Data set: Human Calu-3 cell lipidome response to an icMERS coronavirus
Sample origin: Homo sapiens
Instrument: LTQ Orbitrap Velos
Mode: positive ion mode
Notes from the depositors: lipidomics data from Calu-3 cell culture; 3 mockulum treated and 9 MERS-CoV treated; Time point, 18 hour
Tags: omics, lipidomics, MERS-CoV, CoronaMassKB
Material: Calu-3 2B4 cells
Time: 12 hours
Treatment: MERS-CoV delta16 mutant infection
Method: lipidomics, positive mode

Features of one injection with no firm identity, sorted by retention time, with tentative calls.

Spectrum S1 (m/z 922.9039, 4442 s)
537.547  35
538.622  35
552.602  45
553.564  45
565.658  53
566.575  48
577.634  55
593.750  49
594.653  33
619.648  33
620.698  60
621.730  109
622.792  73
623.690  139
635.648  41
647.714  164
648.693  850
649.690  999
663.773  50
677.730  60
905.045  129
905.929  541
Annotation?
Best ion formula, uncertain: C59H118NO5+. What was isolated is the M+2 isotope of that ion.

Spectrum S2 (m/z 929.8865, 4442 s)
95.085  403 "C7H11+"
97.101  895 "C7H13+"
109.101  330 "C8H13+"
111.117  559 "C8H15+"
121.101  205 "C9H13+"
123.117  179 "C9H15+"
125.133  191 "C9H17+"
135.117  250 "C10H15+"
137.132  123 "C10H17+"
139.112  154 "C9H15O+"
149.133  213 "C11H17+"
153.128  143 "C10H17O+"
163.148  185 "C12H19+"
167.143  117 "C11H19O+"
177.164  138 "C13H21+"
247.242  284 "C18H31+"
257.248  999 "C16H33O2+"
265.253  274 "C18H33O+"
577.520  216 "C37H69O4+"
647.633  126 "C43H83O3+"
673.649  135 "C45H85O3+"
929.899  154 "C61H117O5+ precursor"
What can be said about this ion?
Ion C61H117O5+, likely [M+H]+ of C61H116O5; structure open. Confidence 0.81.

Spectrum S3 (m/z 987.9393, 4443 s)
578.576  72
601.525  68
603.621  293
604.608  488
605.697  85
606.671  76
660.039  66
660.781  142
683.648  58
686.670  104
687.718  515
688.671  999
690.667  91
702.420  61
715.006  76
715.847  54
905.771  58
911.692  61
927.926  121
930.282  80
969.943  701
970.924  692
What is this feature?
Best ion formula, uncertain: C63H123N2O5+.

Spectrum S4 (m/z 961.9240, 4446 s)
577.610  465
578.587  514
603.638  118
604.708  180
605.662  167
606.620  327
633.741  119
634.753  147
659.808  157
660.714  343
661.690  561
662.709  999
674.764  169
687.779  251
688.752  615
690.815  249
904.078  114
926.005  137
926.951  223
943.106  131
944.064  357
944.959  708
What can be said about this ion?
Best ion formula, uncertain: C61H121N2O5+. This ion alone may not settle the call.

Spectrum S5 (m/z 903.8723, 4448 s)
257.217  24
551.627  102
563.636  21
591.731  24
603.749  22
604.675  41
619.720  105
621.738  43
647.743  999 "C46H95+"
675.753  42
What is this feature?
Best ion formula, uncertain: C59H115O5+.

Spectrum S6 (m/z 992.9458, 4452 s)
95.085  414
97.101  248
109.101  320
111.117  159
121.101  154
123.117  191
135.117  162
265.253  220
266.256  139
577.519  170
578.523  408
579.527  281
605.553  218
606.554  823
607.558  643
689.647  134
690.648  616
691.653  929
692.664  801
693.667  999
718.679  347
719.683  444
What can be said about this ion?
Best ion formula, uncertain: C63H124NO6+. What was isolated is the M+2 isotope of that ion.

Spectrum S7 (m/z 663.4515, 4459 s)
95.085  493 "C7H11+"
96.089  62
97.101  999 "C7H13+"
98.104  141
109.101  329 "C8H13+"
111.117  607 "C8H15+"
112.120  135
121.101  76 "C9H13+"
123.117  204 "C9H15+"
125.133  189 "C9H17+"
135.117  70 "C10H15+"
137.132  98 "C10H17+"
151.148  57 "C11H19+"
239.237  135 "C16H31O+"
338.379  265
354.373  111
356.389  981
357.393  231
495.265  347 "C30H40O4P+ (loss of C12H24)"
551.329  523 "C34H48O4P+ (loss of C8H16)"
607.391  336 "C38H56O4P+ (loss of C4H8)"
663.458  215 "C42H64O4P+ precursor"
Annotation?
Best ion formula, uncertain: C42H64O4P+. Confidence 0.52.
Structure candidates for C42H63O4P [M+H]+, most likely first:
- 0.21 Tris(2,4-di-tert-butylphenyl)phosphate, CC(C)(C)c1ccc(OP(=O)(Oc2ccc(C(C)(C)C)cc2C(C)(C)C)Oc2ccc(C(C)(C)C)cc2C(C)(C)C)c(C(C)(C)C)c1
- 0.79 none of these

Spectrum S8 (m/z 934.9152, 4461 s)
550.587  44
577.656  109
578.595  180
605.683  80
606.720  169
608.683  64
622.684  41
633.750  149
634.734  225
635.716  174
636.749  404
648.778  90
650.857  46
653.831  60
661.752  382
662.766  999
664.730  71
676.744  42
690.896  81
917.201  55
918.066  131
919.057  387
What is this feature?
Best ion formula, uncertain: C60H120NO5+. A better scan would help confirm this.

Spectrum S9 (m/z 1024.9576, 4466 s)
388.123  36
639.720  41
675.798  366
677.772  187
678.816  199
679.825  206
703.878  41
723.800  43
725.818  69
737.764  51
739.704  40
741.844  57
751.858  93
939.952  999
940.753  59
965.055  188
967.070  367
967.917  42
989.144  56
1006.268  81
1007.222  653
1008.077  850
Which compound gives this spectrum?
Best ion formula, uncertain: C67H126NO5+. A better scan would help confirm this.

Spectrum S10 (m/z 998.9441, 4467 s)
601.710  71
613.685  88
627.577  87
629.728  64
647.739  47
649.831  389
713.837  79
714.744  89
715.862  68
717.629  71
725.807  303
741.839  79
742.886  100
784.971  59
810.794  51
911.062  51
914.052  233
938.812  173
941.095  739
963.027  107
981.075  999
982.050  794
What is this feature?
Ion formula C65H124NO5+; adduct and structure open. A better scan would help confirm this.

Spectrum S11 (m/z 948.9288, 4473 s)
563.715  31
565.657  40
577.651  22
579.655  67
593.645  59
619.782  42
621.833  54
647.711  286
649.833  127
661.774  27
675.774  999 "C48H99+"
689.820  23
931.044  51
932.005  339
Identity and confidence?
Best ion formula, uncertain: C61H122NO5+.

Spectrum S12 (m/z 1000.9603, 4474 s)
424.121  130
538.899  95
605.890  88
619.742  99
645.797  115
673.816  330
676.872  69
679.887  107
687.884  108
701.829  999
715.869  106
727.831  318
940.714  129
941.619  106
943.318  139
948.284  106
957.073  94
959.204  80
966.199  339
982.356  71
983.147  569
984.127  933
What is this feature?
Best ion formula, uncertain: C65H126NO5+. A better scan would help confirm this.

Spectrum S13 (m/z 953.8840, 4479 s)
97.101  5 "C7H13+"
647.634  6
649.651  14 "C43H85O3+"
650.653  6
669.618  6 "C43H82NaO3+"
671.633  9
675.666  11
697.648  10 "C45H86NaO3+"
953.888  999 "C61H118NaO5+ precursor"
Which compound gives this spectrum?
Best ion formula, uncertain: C61H118NaO5+. Confidence 0.50.

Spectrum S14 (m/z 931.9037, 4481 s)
95.085  145 "C7H11+"
97.101  434 "C7H13+"
103.075  48 "C5H11O2+"
109.101  129 "C8H13+"
111.117  238 "C8H15+"
121.101  40
123.117  92 "C9H15+"
125.133  69 "C9H17+"
135.117  53 "C10H15+"
239.237  41 "C16H31O+"
257.248  677 "C16H33O2+"
265.252  81 "C18H33O+"
285.279  999 "C18H37O2+"
313.274  42 "C19H37O3+"
313.311  48 "C20H41O2+"
369.373  155 "C24H49O2+"
577.523  51
579.535  100 "C37H71O4+"
604.539  47
632.570  110
675.666  95 "C45H87O3+"
895.847  51
What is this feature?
Best ion formula, uncertain: C61H119O5+.

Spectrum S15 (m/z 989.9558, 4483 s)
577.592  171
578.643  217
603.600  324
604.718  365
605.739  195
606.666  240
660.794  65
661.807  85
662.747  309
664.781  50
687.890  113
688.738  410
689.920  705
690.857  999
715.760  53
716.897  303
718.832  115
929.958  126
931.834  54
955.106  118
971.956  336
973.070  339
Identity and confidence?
Best ion formula, uncertain: C63H125N2O5+. This ion alone may not settle the call.

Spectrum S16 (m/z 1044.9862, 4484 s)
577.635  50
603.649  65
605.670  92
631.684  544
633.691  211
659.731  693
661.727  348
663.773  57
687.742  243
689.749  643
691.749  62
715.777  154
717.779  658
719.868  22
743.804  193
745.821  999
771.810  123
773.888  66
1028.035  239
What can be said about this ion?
Best ion formula, uncertain: C67H130NO6+.

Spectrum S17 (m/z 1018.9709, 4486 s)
577.606  41
605.657  993
633.695  376
661.732  72
663.759  37
689.760  317
691.787  118
717.784  999 "C50H101O+"
719.751  774
745.779  107 "C51H101O2+"
1002.030  63
Identity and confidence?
Best ion formula, uncertain: C65H128NO6+. Likely class: Glycerolipids. Confidence 0.89.

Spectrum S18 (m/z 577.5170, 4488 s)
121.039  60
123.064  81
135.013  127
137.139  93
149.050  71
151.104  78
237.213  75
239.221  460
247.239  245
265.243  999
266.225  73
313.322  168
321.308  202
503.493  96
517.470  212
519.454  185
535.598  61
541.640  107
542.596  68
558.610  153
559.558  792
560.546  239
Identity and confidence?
Ion formula C37H69O4+; adduct and structure open. A better scan would help confirm this. Some main peaks are unassigned, so the spectrum may be mixed.

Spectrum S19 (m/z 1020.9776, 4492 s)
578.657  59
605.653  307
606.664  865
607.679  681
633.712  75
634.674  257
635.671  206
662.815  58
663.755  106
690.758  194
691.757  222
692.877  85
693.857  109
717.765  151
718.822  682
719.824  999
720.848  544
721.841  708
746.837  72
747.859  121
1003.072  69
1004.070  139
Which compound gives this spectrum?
Best ion formula, uncertain: C65H128NO6+. What was isolated is the M+2 isotope of that ion.

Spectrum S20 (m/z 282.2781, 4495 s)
95.085  78 "C7H11+ (loss of C11H25NO)"
97.101  126 "C7H13+ (loss of C11H23NO)"
100.076  55 "C5H10NO+ (loss of C13H26)"
109.101  67 "C8H13+ (loss of C10H23NO)"
111.081  46 "C7H11O+ (loss of C11H25N)"
111.117  92 "C8H15+ (loss of C10H21NO)"
114.091  92 "C6H12NO+ (loss of C12H24)"
121.101  72 "C9H13+ (loss of C9H23NO)"
123.117  44 "C9H15+ (loss of C9H21NO)"
125.096  51 "C8H13O+ (loss of C10H23N)"
128.107  80 "C7H14NO+ (loss of C11H22)"
135.117  116 "C10H15+ (loss of C8H21NO)"
139.112  53 "C9H15O+ (loss of C9H21N)"
142.123  61 "C8H16NO+ (loss of C10H20)"
149.133  102 "C11H17+ (loss of C7H19NO)"
156.139  51 "C9H18NO+ (loss of C9H18)"
163.148  72
170.154  42 "C10H20NO+ (loss of C8H16)"
177.164  53
247.243  351 "C18H31+ (loss of H2O + NH3)"
265.253  314 "C18H33O+ (loss of NH3)"
282.280  999 "C18H36NO+ precursor"
Annotation?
Tentatively the lipid FA 18:1 amide (C18H35NO, [M+H]+). Confidence 0.61.

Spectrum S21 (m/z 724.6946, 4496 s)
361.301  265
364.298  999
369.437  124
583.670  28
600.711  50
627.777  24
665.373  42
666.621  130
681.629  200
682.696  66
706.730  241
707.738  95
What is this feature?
Best ion formula, uncertain: C49H90NO2+. A better scan would help confirm this.

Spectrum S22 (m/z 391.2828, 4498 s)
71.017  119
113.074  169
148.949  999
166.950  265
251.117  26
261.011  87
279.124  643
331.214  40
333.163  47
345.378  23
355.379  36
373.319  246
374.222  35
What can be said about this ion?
Best ion formula, uncertain: C24H39O4+. A better scan would help confirm this. Some main peaks are unassigned, so the spectrum may be mixed.
